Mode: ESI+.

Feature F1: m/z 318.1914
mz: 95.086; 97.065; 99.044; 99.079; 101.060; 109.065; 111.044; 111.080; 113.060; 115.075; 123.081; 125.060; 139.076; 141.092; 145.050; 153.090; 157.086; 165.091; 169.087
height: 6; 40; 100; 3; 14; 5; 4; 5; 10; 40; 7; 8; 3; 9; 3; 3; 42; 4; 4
ion: C7H11+; C6H9O+; C5H7O2+; -; C5H9O2+; C7H9O+; C6H7O2+; C7H11O+; C6H9O2+; C6H11O2+; C8H11O+; C7H9O2+; -; C8H13O2+; -; -; C8H13O3+; C10H13O2+; -
What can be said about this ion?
Likely formula C15H24O6 ([M+NH4]+, ion C15H28NO6+). Estimated probability 0.87. tR 863 s.
Candidates for C15H24O6 [M+NH4]+, with the chance of each: CC=COC1C(C2COC(C)(C)O2)OC2OC(C)(C)OC21 11%; something else 89%

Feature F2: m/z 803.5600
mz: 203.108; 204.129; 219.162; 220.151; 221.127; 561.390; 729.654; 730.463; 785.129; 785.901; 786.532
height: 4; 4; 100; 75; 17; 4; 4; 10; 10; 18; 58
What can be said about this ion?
Best ion formula, uncertain: C48H73N4O6+. The selected precursor is its M+2 isotope peak. Estimated probability 0.51. tR 869 s.

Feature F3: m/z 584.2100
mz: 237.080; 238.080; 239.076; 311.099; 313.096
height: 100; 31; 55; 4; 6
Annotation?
Ranked ion formulas (unconfirmed): C28H35NNaO11+ (score 0.19, explains 96%). tR 870 s.

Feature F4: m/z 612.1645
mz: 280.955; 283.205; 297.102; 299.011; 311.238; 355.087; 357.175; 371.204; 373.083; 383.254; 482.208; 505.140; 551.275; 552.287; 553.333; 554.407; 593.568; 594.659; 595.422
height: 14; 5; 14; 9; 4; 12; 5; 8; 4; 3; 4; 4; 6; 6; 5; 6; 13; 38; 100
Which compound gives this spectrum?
Reads as siloxane background ion. This scan alone may not settle the call. Estimated probability 0.93. tR 874 s.

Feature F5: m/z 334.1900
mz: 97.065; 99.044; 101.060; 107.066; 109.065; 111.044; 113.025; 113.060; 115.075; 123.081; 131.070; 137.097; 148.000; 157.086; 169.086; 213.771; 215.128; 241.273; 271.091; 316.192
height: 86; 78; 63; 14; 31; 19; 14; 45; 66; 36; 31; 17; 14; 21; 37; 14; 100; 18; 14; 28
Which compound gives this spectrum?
Fragments with one fitting formula: 157.086 C8H13O3+, 137.097 C9H13O+, 111.044 C6H7O2+. tR 876 s.

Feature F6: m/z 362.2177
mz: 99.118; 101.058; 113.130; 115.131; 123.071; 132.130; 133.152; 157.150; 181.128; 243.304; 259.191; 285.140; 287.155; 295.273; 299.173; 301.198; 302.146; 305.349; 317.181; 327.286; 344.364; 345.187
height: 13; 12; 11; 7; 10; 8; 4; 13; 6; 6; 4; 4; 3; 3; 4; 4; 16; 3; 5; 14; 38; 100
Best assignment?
The ion is C17H32NO7+. This scan alone may not settle the call. tR 880 s.

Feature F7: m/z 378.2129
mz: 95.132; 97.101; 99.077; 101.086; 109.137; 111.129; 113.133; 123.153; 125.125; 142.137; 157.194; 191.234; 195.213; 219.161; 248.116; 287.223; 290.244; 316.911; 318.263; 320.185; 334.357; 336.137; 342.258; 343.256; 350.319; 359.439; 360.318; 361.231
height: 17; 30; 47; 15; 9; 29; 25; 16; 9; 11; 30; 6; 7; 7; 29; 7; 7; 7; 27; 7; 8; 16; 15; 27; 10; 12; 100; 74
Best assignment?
Fragments with one fitting formula: 113.133 C8H17+, 97.101 C7H13+. tR 884 s.

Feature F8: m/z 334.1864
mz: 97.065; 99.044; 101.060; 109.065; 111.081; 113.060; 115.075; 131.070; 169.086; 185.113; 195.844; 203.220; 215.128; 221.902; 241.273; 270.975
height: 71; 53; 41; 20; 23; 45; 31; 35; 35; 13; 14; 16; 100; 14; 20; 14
ion: C6H9O+; C5H7O2+; C5H9O2+; C7H9O+; C7H11O+; C6H9O2+; C6H11O2+; C6H11O3+; C9H13O3+; -; -; -; C11H19O4+; -; -; -
Annotation?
Best ion formula, uncertain: C15H28NO7+. This spectrum alone may not be enough to confirm it. Estimated probability 0.81. tR 888 s.

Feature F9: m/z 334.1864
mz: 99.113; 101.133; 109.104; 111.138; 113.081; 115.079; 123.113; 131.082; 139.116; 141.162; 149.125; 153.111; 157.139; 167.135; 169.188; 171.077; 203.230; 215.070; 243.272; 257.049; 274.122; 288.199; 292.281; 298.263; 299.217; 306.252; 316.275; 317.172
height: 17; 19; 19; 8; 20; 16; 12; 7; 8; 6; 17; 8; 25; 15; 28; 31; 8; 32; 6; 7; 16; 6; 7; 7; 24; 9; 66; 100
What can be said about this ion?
Fragments with one fitting formula: 113.081 C4H9N4+, 101.133 C7H17+. tR 889 s.

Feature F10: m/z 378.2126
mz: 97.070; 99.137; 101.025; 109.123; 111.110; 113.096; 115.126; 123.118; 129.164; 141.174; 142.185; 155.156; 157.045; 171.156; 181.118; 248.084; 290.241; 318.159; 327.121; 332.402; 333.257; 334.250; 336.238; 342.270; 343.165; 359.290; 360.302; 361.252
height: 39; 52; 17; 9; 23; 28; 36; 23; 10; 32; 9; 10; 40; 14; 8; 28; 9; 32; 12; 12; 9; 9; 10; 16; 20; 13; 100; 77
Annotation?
Fragments with one fitting formula: 129.164 C9H21+, 123.118 C9H15+, 113.096 C7H13O+. tR 894 s.

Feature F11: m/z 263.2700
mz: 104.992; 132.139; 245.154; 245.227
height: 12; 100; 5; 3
ion: -; C7H18NO+; -; -
Best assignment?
Best ion formula, uncertain: C14H35N2O2+. Estimated probability 0.74. tR 895 s.

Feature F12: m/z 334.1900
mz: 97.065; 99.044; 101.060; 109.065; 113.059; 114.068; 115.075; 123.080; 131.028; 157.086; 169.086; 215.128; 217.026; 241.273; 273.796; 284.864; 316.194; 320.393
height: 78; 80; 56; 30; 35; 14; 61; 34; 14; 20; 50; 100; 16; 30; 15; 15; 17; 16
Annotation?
Fragments with one fitting formula: 157.086 C8H13O3+. tR 899 s.

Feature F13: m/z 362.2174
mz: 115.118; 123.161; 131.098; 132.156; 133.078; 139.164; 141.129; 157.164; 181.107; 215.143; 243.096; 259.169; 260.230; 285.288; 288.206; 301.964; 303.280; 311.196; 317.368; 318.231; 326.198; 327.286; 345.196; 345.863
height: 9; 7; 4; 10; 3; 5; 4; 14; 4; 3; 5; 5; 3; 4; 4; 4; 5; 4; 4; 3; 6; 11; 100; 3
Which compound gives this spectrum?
The ion is C17H32NO7+. This scan alone may not settle the call. tR 904 s.

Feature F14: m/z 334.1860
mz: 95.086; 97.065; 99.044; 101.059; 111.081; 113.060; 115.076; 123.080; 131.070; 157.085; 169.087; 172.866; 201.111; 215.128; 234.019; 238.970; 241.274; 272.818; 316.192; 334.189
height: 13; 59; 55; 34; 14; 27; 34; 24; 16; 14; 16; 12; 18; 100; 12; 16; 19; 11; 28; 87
ion: C7H11+; C6H9O+; C5H7O2+; C5H9O2+; C7H11O+; C6H9O2+; C6H11O2+; C8H11O+; C6H11O3+; C8H13O3+; -; -; C10H17O4+; C11H19O4+; -; -; -; -; -; C15H28NO7+ precursor
What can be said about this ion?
Best ion formula, uncertain: C15H28NO7+. This spectrum alone may not be enough to confirm it. Estimated probability 0.81. tR 907 s.

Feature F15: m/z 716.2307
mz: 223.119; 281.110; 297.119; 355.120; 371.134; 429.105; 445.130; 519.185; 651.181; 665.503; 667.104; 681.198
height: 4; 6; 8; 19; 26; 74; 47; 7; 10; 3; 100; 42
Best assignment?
Reads as siloxane background ion. This scan alone may not settle the call. Estimated probability 0.93. tR 908 s.

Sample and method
Mass spectrometer: LTQ Velos ETD
This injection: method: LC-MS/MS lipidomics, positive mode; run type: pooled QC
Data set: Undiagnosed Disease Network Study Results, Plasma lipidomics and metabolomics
